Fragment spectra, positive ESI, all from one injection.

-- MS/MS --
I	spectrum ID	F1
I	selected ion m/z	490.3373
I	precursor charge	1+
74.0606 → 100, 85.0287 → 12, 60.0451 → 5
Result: Fragments with one fitting formula: 85.0287 C4H5O2+, 74.0606 C3H8NO+. Retention 4.8 min.

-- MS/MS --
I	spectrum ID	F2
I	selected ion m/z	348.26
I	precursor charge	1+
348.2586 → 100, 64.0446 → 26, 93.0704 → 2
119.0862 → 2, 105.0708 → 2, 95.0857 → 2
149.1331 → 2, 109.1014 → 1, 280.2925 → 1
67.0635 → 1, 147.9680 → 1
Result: Fragments with one fitting formula: 119.0862 C9H11+, 109.1014 C8H13+, 95.0857 C7H11+, 93.0704 C7H9+. Retention 4.8 min.

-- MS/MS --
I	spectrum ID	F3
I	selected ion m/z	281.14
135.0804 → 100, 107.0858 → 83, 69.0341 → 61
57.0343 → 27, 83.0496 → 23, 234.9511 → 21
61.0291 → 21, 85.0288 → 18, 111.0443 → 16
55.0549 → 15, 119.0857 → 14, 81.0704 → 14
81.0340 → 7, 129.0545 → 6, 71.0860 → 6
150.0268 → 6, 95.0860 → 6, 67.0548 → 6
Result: Fragments with one fitting formula: 135.0804 C9H11O+, 129.0545 C6H9O3+, 119.0857 C9H11+, 111.0443 C6H7O2+, 107.0858 C8H11+, 95.0860 C7H11+, 85.0288 C4H5O2+, 83.0496 C5H7O+, 81.0704 C6H9+, 81.0340 C5H5O+, 71.0860 C5H11+, 67.0548 C5H7+. Retention 4.9 min.

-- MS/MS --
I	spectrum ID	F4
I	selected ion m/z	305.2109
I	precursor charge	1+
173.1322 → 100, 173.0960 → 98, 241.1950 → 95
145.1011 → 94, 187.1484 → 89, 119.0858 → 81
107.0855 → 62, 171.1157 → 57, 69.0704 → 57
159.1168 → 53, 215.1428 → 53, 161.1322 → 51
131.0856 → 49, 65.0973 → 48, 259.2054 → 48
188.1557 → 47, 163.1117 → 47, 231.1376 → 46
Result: Fragments with one fitting formula: 173.0960 C12H13O+, 163.1117 C11H15O+, 159.1168 C12H15+, 145.1011 C11H13+, 131.0856 C10H11+, 119.0858 C9H11+, 107.0855 C8H11+, 69.0704 C5H9+. Retention 4.9 min.

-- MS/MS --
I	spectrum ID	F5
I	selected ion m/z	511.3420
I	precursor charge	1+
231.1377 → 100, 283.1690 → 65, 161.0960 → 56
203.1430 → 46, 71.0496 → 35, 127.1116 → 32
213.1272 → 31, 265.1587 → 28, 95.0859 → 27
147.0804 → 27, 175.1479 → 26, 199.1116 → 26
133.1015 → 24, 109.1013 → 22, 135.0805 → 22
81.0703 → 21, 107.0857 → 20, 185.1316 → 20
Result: Fragments with one fitting formula: 161.0960 C11H13O+, 147.0804 C10H11O+, 135.0805 C9H11O+, 133.1015 C10H13+, 127.1116 C8H15O+, 109.1013 C8H13+, 107.0857 C8H11+, 95.0859 C7H11+, 81.0703 C6H9+, 71.0496 C4H7O+. Retention 4.9 min.

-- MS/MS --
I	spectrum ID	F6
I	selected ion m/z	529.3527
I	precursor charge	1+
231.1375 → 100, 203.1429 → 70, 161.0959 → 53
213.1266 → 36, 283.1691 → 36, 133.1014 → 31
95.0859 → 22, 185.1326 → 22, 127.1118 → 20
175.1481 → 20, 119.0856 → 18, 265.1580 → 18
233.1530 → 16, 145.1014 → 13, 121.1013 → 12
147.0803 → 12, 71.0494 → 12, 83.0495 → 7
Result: Fragments with one fitting formula: 161.0959 C11H13O+, 147.0803 C10H11O+, 145.1014 C11H13+, 133.1014 C10H13+, 127.1118 C8H15O+, 119.0856 C9H11+, 95.0859 C7H11+, 83.0495 C5H7O+, 71.0494 C4H7O+. Retention 4.9 min.

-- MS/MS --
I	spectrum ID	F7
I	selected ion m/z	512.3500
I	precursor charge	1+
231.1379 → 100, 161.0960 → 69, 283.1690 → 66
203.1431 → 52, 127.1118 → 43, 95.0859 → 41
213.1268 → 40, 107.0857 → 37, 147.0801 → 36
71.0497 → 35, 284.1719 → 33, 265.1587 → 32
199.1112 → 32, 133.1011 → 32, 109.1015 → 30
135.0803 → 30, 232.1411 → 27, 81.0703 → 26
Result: Fragments with one fitting formula: 161.0960 C11H13O+, 135.0803 C9H11O+, 133.1011 C10H13+, 127.1118 C8H15O+, 109.1015 C8H13+, 107.0857 C8H11+, 95.0859 C7H11+, 81.0703 C6H9+, 71.0497 C4H7O+. Retention 4.9 min.

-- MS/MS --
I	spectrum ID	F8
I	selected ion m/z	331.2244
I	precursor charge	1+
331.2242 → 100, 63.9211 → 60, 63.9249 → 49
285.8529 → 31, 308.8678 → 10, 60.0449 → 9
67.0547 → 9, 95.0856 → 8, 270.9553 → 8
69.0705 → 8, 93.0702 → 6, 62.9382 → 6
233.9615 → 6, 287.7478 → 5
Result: Fragments with one fitting formula: 95.0856 C7H11+, 93.0702 C7H9+, 69.0705 C5H9+, 67.0547 C5H7+, 60.0449 C2H6NO+. Retention 4.9 min.

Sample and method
Sample origin: Euphorbiaceae
Acquired on: Q-Exactive Plus
Preparation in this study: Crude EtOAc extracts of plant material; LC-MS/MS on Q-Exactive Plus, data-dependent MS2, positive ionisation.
Extract: ethyl acetate
Material: plant crude extract
Setting: New Caledonia
Method: Q-Exactive Plus, ddMS2, positive mode
Dataset: New Caledonian Euphorbiaceae part2
